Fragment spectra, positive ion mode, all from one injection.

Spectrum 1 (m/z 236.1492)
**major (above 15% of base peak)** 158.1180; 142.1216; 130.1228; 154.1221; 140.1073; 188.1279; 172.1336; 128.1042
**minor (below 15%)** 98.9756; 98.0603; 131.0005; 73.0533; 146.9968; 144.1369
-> Ion C10H22NO5+, likely [M+H]+ of C10H21NO5; structure open. It comes off at 0.5 min.
Structure candidates for C10H21NO5 [M+H]+, most likely first: CC(C)CC(NCC(O)C(O)CO)C(=O)O 25% | 2-(butylamino)-3,4,5,6-tetrahydroxyhexanal, CCCCNC(C=O)C(O)C(O)C(O)CO 16% | not listed 59%
Peak formulas, by exact mass: 98.0603 C5H8NO+ | 130.1228 C7H16NO+ | 140.1073 C8H14NO+ | 142.1216 C8H16NO+ | 154.1221 C9H16NO+ | 158.1180 C8H16NO2+ | 172.1336 C9H18NO2+ | 188.1279 C9H18NO3+

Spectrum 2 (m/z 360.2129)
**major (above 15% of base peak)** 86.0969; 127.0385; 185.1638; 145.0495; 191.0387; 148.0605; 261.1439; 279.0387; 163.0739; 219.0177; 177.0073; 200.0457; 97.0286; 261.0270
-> Ion formula probably C16H30N3O6+. It comes off at 0.6 min.
Structure candidates for C16H29N3O6 [M+H]+, most likely first: Leu-Val-Glu, CC(C)CC(N)C(=O)NC(C(=O)NC(CCC(=O)O)C(=O)O)C(C)C 15% | Val-Leu-Glu, CC(C)CC(NC(=O)C(N)C(C)C)C(=O)NC(CCC(=O)O)C(=O)O 11% | Val-Ile-Glu, CCC(C)C(NC(=O)C(N)C(C)C)C(=O)NC(CCC(=O)O)C(=O)O 7% | Ile-Val-Glu, CCC(C)C(N)C(=O)NC(C(=O)NC(CCC(=O)O)C(=O)O)C(C)C 6% | not listed 61%
Peak formulas, by exact mass: 86.0969 C5H12N+ | 97.0286 C5H5O2+ | 127.0385 C6H7O3+ | 145.0495 C6H9O4+ | 148.0605 C5H10NO4+ | 163.0739 C8H9N3O+• | 185.1638 C10H21N2O+ | 261.1439 C11H21N2O5+

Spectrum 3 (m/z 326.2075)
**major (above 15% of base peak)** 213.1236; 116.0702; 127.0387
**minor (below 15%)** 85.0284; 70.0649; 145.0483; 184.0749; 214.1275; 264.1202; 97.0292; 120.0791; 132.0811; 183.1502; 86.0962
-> Small ions: 132.0811 C9H10N+, 116.0702 C5H10NO2+, 86.0962 C5H12N+, 85.0284 C4H5O2+, 70.0649 C4H8N+. Candidate ion formulas, none certain: C16H28N3O4+, score 0.38. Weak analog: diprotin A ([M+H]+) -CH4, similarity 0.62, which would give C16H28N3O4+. It comes off at 0.6 min.

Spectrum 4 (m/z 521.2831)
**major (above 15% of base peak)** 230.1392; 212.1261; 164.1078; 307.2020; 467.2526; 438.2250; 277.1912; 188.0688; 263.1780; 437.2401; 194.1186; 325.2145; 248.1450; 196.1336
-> Ion C22H41N4O10+, likely [M+H]+ of C22H40N4O10; structure open. Class: Carboxylic acids and derivatives. It comes off at 0.8 min.
Peak formulas, by exact mass: 188.0688 C9H8N4O+• | 196.1336 C11H18NO2+ | 212.1261 C9H16N4O2+• | 230.1392 C11H20NO4+ | 263.1780 C20H23+ | 277.1912 C16H25N2O2+ | 307.2020 C17H27N2O3+ | 325.2145 C20H27N3O+• | 437.2401 C21H33N4O6+ | 438.2250 C21H32N3O7+

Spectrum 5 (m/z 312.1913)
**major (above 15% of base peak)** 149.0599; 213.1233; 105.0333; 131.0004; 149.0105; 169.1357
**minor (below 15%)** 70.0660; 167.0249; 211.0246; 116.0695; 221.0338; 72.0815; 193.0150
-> Likely Val-pro-pro, CC(C)C(N)C(=O)N1CCCC1C(=O)N1CCCC1C(=O)O or a close isomer (C15H25N3O4, [M+H]+). It comes off at 0.9 min.
Structure candidates for C15H25N3O4 [M+H]+, most likely first: Val-pro-pro, CC(C)C(N)C(=O)N1CCCC1C(=O)N1CCCC1C(=O)O 76% | not listed 24%
Peak formulas, by exact mass: 72.0815 C4H10N+ | 105.0333 C7H5O+ | 116.0695 C5H10NO2+ | 149.0599 C9H9O2+ | 213.1233 C10H17N2O3+

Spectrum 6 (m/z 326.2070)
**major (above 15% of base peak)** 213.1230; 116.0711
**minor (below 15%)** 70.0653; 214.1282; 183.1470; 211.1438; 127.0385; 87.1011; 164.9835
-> [M+H]+ of C16H27N3O4; a weak lead is Ile-Pro-Pro, CCC(C)C(N)C(=O)N1CCCC1C(=O)N1CCCC1C(=O)O or something close to it. It comes off at 1.1 min.
Structure candidates for C16H27N3O4 [M+H]+, most likely first: Ile-Pro-Pro, CCC(C)C(N)C(=O)N1CCCC1C(=O)N1CCCC1C(=O)O 34% | Leu-Pro-Pro, CC(C)CC(N)C(=O)N1CCCC1C(=O)N1CCCC1C(=O)O 30% | not listed 36%
Peak formulas, by exact mass: 70.0653 C4H8N+ | 116.0711 C5H10NO2+ | 211.1438 C11H19N2O2+ | 213.1230 C10H17N2O3+

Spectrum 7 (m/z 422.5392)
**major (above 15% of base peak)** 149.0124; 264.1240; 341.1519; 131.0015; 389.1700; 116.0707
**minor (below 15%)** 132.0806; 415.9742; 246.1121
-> Small ions: 132.0806 C9H10N+, 116.0707 C5H10NO2+. It comes off at 2.7 min.

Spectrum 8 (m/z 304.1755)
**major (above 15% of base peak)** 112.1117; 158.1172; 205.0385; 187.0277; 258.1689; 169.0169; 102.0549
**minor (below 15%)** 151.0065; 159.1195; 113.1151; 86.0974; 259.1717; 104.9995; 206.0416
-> Ion formula probably C14H26NO6+. This scan alone may not settle the call. It comes off at 3.6 min.
Peak formulas, by exact mass: 102.0549 C4H8NO2+ | 112.1117 C7H14N+ | 158.1172 C8H16NO2+ | 258.1689 C13H24NO4+

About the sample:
Source given for the study: food metagenome
MS platform: maXis
Study design: A survey of commercially available and homemade beverages (beer, wine, spirits, coffee, tea, milk, juices, soda, kombucha) profiled by untargeted LC-MS/MS for a global foodomics reference. Samples are different beverage types without designed replicates or interventions.
Sample: beverage category: milk; extract: ethanol extraction; material: yogurt drink; method: C18 RP-UHPLC, positive mode, Bruker maXis Impact
Data set: GFOP beverage
